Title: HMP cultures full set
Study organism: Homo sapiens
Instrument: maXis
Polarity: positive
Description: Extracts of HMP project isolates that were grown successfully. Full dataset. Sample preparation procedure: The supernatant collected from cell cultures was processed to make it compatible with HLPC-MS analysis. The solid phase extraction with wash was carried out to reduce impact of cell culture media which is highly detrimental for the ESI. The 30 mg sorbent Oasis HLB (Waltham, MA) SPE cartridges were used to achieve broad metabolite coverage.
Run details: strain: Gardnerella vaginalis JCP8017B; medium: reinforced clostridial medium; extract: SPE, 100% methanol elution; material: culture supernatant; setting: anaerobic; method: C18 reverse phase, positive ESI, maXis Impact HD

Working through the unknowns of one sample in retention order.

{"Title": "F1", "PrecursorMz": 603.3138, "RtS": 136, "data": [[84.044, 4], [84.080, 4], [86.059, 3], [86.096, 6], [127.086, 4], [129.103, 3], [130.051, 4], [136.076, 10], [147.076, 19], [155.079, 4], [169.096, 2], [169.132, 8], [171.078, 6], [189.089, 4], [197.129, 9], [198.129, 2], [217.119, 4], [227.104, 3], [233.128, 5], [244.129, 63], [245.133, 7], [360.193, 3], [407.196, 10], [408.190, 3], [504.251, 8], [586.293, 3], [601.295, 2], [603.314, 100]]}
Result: Likely CC(C)C(N)C(=O)N1CCCC1C(=O)NC(Cc1ccc(O)cc1)C(=O)N1CCCC1C(=O)NC(CCC(N)=O)C(=O)O or a close isomer (C29H42N6O8, [M+H]+). Confidence 0.74.
Peak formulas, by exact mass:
- m/z 603.314 C29H43N6O8+ precursor
- m/z 504.251 C27H32N6O4+•
- m/z 407.196 C24H27N2O4+
- m/z 244.129 C10H18N3O4+
- m/z 233.128 C13H17N2O2+
- m/z 197.129 C10H17N2O2+
- m/z 189.089 C8H9N6+
- m/z 147.076 C5H11N2O3+
- m/z 136.076 C8H10NO+
- m/z 130.051 C5H8NO3+
- m/z 129.103 C6H13N2O+
- m/z 127.086 C6H11N2O+
- m/z 86.096 C5H12N+
- m/z 84.080 C5H10N+
- m/z 84.044 C4H6NO+
Ranked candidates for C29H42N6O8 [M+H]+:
- 0.74 CC(C)C(N)C(=O)N1CCCC1C(=O)NC(Cc1ccc(O)cc1)C(=O)N1CCCC1C(=O)NC(CCC(N)=O)C(=O)O
- 0.26 none of these

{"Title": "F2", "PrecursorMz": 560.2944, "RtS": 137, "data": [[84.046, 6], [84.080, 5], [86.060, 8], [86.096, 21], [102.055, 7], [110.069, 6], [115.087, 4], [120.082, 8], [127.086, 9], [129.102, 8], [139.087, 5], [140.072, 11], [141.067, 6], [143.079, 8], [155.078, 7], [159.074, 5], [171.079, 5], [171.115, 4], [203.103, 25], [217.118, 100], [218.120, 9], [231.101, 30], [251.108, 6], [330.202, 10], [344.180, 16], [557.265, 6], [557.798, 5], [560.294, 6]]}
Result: C24H42N5O10+; most likely C24H41N5O10 as [M+H]+. No structure assigned. Class: Polypeptides. This scan alone may not settle the call. Confidence 0.88.
Peak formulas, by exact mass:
- m/z 560.294 C24H42N5O10+ precursor
- m/z 344.180 C15H26N3O6+
- m/z 330.202 C15H28N3O5+
- m/z 251.108 C17H15O2+
- m/z 231.101 C14H15O3+
- m/z 217.118 C9H17N2O4+
- m/z 203.103 C8H15N2O4+
- m/z 139.087 C7H11N2O+
- m/z 129.102 C6H13N2O+
- m/z 127.086 C6H11N2O+
- m/z 120.082 C8H10N+
- m/z 115.087 C5H11N2O+
- m/z 102.055 C4H8NO2+
- m/z 86.096 C5H12N+
- m/z 86.060 C4H8NO+
- m/z 84.080 C5H10N+
Ranked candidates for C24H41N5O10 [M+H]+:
- 0.10 CCC(C)C(NC(=O)C(CCC(=O)O)NC(=O)C(N)C(C)O)C(=O)N1CCCC1C(=O)NC(C(=O)O)C(C)O (in silico)
- 0.06 CC(C)CC(NC(=O)C(CCC(=O)O)NC(=O)C(N)C(C)O)C(=O)N1CCCC1C(=O)NC(C(=O)O)C(C)O (in silico)
- 0.84 none of these

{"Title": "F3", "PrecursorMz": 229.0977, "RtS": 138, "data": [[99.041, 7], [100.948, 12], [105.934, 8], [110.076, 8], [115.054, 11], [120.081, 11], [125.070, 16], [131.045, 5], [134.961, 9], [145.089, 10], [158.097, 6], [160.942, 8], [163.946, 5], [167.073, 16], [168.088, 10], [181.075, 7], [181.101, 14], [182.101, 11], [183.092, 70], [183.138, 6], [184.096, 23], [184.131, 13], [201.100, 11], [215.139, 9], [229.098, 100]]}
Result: [M+H]+ of C13H12N2O2; best candidate, uncertain: CC1=NC(C(=O)O)Cc2c1[nH]c1ccccc21. This scan alone may not settle the call. Confidence 0.56.
Peak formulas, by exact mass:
- m/z 229.098 C13H13N2O2+ precursor
- m/z 183.092 C12H11N2+
- m/z 181.075 C12H9N2+
- m/z 167.073 C12H9N+•
- m/z 158.097 C11H12N+
- m/z 145.089 C10H11N+•
- m/z 125.070 C6H9N2O+
- m/z 120.081 C8H10N+
- m/z 115.054 C9H7+
Ranked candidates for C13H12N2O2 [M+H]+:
- 0.56 CC1=NC(C(=O)O)Cc2c1[nH]c1ccccc21
- 0.44 none of these

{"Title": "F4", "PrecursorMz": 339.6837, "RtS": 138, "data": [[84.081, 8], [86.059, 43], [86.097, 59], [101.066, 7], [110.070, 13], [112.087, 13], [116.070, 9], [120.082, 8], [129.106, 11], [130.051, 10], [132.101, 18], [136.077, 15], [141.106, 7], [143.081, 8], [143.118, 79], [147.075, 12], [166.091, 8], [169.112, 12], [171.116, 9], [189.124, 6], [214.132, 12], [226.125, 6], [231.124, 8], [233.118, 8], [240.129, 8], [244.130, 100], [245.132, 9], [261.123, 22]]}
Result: Small ions: 136.077 C8H10NO+, 130.051 C5H8NO3+, 116.070 C5H10NO2+, 86.097 C5H12N+, 86.059 C4H8NO+, 84.081 C5H10N+. Possible markers: 86.097 (leucine or isoleucine immonium). No formula scored well. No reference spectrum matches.

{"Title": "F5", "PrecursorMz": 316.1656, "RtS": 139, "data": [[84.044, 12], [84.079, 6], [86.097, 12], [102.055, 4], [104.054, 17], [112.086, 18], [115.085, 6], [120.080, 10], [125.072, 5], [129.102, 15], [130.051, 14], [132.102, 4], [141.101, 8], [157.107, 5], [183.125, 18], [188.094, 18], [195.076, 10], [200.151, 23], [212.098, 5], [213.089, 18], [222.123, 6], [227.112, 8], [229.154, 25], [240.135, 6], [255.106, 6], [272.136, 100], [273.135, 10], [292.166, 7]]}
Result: Ion formula probably C17H22N3O3+. This ion alone may not settle the call.

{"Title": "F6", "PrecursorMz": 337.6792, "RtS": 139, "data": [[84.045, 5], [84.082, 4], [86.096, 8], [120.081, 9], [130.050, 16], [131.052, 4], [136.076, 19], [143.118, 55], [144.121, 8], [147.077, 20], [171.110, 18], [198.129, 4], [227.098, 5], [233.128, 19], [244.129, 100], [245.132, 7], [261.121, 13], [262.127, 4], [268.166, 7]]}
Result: Small ions: 136.076 C8H10NO+, 130.050 C5H8NO3+, 120.081 C8H10N+, 86.096 C5H12N+. Possible markers: 136.076 (tyrosine immonium). No formula scored well. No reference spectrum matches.

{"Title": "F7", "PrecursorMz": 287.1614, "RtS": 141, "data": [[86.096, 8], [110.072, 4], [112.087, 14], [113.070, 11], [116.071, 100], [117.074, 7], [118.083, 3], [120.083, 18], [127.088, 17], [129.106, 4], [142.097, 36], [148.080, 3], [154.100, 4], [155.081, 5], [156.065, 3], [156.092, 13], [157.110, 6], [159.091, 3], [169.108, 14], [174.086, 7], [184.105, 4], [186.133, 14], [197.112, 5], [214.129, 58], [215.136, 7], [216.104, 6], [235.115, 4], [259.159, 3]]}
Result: Small ions: 127.088 C6H11N2O+, 116.071 C5H10NO2+, 86.096 C5H12N+. No formula scored well. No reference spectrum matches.

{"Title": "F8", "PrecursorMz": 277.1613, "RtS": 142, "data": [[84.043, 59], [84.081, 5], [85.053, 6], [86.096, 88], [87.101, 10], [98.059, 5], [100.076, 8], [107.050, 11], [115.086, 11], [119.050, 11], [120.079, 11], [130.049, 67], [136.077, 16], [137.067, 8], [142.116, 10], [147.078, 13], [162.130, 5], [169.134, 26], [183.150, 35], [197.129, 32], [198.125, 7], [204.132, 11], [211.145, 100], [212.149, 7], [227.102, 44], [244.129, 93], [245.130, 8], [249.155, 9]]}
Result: Small ions: 115.086 C5H11N2O+, 107.050 C7H7O+, 86.096 C5H12N+. Possible markers: 86.096 (leucine or isoleucine immonium). No formula scored well. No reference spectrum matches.
